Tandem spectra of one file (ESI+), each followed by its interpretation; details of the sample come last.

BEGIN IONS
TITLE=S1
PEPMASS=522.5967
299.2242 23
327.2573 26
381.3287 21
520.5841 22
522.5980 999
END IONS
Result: Best ion formula, uncertain: C36H76N+. Elutes at 10.8 min.

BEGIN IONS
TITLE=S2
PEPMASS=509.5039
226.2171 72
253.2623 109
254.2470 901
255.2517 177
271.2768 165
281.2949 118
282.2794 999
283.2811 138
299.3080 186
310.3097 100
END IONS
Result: Tentatively N-[2-(tetradecanoylamino)ethyl]hexadecanamide, CCCCCCCCCCCCCCCC(=O)NCCNC(=O)CCCCCCCCCCCCC or a related isomer (C32H64N2O2, [M+H]+). Class: Fatty Acyls. Estimated probability 0.50. Elutes at 11.2 min.
Ranked candidates for C32H64N2O2 [M+H]+: 50% N-[2-(tetradecanoylamino)ethyl]hexadecanamide, CCCCCCCCCCCCCCCC(=O)NCCNC(=O)CCCCCCCCCCCCC; 50% not listed
Peak assignments: m/z 226.2171 C14H28NO+; m/z 253.2623 C16H33N2+; m/z 254.2470 C16H32NO+; m/z 281.2949 C18H37N2+; m/z 282.2794 C18H36NO+; m/z 310.3097 C20H40NO+

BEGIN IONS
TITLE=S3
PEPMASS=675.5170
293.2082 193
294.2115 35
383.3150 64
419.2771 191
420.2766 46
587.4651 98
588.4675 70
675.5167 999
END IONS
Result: Best ion formula, uncertain: C39H72NaO7+. Elutes at 11.6 min.
Peak assignments: m/z 293.2082 C16H30NaO3+; m/z 383.3150 C23H43O4+; m/z 419.2771 C23H40NaO5+; m/z 675.5167 C39H72NaO7+ (precursor)

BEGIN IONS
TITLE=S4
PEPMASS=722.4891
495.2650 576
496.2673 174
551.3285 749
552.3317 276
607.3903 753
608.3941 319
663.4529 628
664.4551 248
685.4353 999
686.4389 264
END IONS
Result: Not annotated. Elutes at 11.8 min.

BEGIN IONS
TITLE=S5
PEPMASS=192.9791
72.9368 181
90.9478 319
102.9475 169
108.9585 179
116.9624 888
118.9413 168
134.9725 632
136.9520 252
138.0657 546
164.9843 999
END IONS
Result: Reads as inorganic or metal-containing ion. Estimated probability 0.80. Elutes at 13.3 min.

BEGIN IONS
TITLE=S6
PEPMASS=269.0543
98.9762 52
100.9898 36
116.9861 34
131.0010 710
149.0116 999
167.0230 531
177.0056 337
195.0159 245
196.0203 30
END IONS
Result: Reads as metal adduct ion. Estimated probability 0.70. Elutes at 13.4 min.

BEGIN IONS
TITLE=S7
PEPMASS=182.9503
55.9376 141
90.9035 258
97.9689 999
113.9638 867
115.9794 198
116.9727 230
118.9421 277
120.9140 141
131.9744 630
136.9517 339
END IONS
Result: Reads as inorganic or metal-containing ion. Estimated probability 0.80. Elutes at 13.5 min.

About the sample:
Source given for the study: food metagenome
Instrument: maXis
Sample: material: Milk_cows_fluid_whole
Data set: Qemistree Food data set with inputs
